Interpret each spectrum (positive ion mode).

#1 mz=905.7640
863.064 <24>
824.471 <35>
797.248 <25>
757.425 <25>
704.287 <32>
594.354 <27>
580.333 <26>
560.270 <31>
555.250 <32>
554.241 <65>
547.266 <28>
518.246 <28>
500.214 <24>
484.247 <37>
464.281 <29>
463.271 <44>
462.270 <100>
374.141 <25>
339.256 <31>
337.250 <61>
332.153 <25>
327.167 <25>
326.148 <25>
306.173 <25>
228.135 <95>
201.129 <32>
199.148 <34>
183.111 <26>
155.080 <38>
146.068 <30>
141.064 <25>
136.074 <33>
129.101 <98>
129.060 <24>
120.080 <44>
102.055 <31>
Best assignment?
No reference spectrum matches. No confident formula. Small ions: 102.055 C4H8NO2+. Observed at 5.9 min.

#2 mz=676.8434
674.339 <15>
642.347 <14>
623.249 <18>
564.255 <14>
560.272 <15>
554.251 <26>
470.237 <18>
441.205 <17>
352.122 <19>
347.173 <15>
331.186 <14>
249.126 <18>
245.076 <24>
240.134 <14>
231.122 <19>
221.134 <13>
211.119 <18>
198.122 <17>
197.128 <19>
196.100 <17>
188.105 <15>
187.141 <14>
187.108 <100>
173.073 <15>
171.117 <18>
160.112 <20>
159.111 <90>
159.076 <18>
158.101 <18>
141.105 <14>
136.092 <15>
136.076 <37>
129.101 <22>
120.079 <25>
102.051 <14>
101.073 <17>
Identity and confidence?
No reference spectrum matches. No confident formula. Small ions: 171.117 C13H15+, 136.076 C8H10NO+. Often a marker: 136.076 (tyrosine immonium); isomers are possible. Observed at 6.0 min.

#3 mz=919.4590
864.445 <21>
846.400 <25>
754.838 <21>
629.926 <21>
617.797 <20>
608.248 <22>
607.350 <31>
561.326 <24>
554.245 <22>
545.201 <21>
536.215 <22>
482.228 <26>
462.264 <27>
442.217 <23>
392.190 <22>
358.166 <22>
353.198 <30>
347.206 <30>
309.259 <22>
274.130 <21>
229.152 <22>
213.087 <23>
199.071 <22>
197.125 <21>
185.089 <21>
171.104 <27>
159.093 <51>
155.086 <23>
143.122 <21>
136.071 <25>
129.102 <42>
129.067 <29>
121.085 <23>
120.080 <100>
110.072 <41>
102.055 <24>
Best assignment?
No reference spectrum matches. No confident formula. Small ions: 155.086 C12H11+, 102.055 C4H8NO2+. Observed at 6.1 min.

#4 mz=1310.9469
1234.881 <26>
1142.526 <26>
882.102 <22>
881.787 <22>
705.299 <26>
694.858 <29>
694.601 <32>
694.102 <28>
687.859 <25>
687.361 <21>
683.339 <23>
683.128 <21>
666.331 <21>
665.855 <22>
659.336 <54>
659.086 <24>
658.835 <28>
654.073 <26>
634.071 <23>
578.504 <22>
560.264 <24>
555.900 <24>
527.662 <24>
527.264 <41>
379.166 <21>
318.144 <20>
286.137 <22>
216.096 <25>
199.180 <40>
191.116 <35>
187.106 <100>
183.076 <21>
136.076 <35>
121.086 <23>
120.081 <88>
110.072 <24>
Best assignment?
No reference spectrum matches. No confident formula. Small ions: 136.076 C8H10NO+. Often a marker: 136.076 (tyrosine immonium); isomers are possible. Observed at 6.1 min.

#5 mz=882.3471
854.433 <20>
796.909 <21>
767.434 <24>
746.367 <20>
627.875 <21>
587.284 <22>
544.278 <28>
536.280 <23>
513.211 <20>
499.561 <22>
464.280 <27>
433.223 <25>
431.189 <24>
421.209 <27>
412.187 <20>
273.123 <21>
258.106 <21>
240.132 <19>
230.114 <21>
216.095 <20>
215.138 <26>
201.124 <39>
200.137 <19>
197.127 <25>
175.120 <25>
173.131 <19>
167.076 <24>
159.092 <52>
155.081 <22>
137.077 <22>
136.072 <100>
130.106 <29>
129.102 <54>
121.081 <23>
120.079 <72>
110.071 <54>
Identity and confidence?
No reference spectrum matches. No confident formula. Small ions: 173.131 C13H17+. Observed at 6.5 min.

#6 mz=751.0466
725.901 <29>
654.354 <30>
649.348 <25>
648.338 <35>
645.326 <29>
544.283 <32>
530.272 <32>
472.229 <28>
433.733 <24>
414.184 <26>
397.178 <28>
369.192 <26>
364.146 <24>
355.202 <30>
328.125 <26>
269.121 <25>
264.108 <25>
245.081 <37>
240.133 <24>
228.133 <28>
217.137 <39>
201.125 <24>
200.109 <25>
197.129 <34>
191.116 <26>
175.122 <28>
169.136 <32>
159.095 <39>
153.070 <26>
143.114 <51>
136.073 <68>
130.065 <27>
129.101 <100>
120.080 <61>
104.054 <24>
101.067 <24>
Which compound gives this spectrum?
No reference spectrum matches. No confident formula. Small ions: 130.065 C9H8N+. Often a marker: 130.065 (indole methylene); isomers are possible. Observed at 6.6 min.

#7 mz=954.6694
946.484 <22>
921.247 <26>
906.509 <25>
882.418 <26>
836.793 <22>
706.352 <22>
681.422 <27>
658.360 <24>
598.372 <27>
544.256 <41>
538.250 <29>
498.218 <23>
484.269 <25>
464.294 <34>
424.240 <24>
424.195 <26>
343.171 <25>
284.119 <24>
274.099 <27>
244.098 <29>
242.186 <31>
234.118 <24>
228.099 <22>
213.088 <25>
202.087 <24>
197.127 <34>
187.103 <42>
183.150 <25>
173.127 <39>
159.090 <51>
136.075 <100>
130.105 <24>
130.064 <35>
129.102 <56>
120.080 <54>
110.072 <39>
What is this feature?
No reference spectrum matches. No confident formula. Observed at 6.7 min.

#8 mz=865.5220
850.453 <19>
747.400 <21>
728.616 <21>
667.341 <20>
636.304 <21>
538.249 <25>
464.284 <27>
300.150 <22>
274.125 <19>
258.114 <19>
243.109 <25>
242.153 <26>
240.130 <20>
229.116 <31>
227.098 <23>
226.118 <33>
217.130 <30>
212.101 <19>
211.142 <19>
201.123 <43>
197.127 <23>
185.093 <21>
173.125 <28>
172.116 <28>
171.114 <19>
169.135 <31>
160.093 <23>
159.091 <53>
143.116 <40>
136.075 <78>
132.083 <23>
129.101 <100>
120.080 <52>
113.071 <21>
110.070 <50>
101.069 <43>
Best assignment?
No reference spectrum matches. No confident formula. Small ions: 113.071 C5H9N2O+. Observed at 6.8 min.

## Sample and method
Source: Mus musculus
Acquired on: maXis
Study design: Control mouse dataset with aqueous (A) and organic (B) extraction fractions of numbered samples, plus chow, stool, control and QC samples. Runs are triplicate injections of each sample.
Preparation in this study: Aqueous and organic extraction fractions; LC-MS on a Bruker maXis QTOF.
Extract: aqueous
Project: Mouse dataset
Repository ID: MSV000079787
